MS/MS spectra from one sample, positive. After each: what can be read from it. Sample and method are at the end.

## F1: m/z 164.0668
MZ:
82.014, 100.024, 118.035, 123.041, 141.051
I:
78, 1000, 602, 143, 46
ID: Reads as magnesium adduct ion (MgC6H10N3O+). (p = 0.56). RT = 941 s

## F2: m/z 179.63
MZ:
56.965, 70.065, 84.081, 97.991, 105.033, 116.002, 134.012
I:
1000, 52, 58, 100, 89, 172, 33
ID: No formula scored well. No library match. RT = 944 s

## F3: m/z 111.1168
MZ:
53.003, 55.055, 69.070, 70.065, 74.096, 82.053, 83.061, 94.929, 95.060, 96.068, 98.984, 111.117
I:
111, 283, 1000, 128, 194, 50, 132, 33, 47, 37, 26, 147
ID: Fragments with one fitting formula: 69.070 C5H9+. No formula scored well. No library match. RT = 946 s

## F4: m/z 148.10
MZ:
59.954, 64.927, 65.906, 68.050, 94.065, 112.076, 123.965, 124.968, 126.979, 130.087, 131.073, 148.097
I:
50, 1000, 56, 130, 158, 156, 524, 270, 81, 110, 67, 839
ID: Fragments with one fitting formula: 94.065 C6H8N+. No formula scored well. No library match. RT = 947 s

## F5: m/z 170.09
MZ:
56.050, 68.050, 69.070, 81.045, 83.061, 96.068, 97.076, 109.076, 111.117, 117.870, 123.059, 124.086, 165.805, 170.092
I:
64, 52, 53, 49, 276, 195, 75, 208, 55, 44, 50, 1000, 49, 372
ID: Fragments with one fitting formula: 56.050 C3H6N+. No formula scored well. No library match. RT = 947 s

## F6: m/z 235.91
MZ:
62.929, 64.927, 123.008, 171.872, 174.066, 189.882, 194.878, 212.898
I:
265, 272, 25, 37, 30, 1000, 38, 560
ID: Reads as inorganic or metal-containing ion. (p = 0.80). RT = 947 s

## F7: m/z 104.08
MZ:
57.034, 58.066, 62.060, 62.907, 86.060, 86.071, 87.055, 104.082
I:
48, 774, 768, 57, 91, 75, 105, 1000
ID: Fragments with one fitting formula: 87.055 C3H7N2O+, 86.071 C3H8N3+, 62.060 C2H8NO+. No formula scored well. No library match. RT = 949 s

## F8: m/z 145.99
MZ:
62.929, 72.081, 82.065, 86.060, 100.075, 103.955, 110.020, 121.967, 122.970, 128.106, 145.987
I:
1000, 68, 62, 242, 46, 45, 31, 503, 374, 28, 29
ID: Reads as inorganic or metal-containing ion. (p = 0.80). RT = 949 s

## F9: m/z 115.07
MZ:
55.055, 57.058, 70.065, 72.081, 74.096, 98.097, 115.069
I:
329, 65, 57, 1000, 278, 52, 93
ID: No formula scored well. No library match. RT = 949 s

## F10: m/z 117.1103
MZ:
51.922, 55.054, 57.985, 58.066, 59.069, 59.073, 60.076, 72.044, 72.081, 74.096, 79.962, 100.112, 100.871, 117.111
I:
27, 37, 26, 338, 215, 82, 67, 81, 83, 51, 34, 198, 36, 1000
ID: Ion formula C6H14NO+; adduct and structure open. What was isolated is the M+1 isotope of that ion. (p = 0.98). RT = 950 s

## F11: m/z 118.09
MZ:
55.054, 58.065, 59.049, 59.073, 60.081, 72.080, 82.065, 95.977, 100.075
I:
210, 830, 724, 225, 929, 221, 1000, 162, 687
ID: No formula scored well. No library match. RT = 950 s

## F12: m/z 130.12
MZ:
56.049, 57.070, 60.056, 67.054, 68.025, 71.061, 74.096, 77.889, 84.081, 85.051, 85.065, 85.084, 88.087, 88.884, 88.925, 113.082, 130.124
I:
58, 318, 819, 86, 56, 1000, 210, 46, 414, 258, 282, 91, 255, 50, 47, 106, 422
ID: Fragments with one fitting formula: 88.087 C3H10N3+, 84.081 C5H10N+, 71.061 C3H7N2+. Often a marker: 84.081 (lysine or pipecolate immonium); isomers are possible. No formula scored well. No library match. RT = 951 s

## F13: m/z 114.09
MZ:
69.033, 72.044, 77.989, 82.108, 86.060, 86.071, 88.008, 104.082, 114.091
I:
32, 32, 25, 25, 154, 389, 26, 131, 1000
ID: Fragments with one fitting formula: 86.071 C3H8N3+, 86.060 C4H8NO+, 72.044 C3H6NO+. No formula scored well. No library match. RT = 953 s

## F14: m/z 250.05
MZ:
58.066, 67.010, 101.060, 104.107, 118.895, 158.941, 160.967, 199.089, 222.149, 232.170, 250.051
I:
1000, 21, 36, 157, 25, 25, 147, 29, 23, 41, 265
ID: Fragments with one fitting formula: 58.066 C3H8N+. No formula scored well. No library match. RT = 953 s

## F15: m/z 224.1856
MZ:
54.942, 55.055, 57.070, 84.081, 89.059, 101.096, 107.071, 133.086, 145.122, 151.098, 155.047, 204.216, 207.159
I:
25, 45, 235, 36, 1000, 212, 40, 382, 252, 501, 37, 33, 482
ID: Fragments with one fitting formula: 151.098 C7H11N4+. No formula scored well. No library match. RT = 955 s

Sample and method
Organism or sample type: Homo sapiens
Instrument: Q Exactive
Method: pHILIC, Q Exactive, positive mode MS/MS
Smoking: ExSmoker
Clinical group: resistant hypertension patients
Material: urine
Extract: chloroform/methanol/water (1:3:1)
Data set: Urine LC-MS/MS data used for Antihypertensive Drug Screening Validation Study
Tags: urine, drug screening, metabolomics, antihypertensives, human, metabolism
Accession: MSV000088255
